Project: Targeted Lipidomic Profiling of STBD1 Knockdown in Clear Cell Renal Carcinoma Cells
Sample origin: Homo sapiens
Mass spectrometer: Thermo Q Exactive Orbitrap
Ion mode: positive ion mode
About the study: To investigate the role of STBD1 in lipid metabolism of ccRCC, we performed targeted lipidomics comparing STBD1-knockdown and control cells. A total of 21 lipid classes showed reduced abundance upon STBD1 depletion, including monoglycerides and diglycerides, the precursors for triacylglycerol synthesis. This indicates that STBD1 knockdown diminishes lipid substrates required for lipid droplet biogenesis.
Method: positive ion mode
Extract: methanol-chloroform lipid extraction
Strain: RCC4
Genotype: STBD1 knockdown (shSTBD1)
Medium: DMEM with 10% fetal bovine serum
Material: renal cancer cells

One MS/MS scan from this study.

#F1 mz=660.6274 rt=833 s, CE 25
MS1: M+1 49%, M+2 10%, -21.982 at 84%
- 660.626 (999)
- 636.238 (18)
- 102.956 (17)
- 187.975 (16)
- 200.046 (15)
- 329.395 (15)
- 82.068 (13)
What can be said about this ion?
Composition C41H83NNaO3+; not identified further. This ion alone may not settle the call.
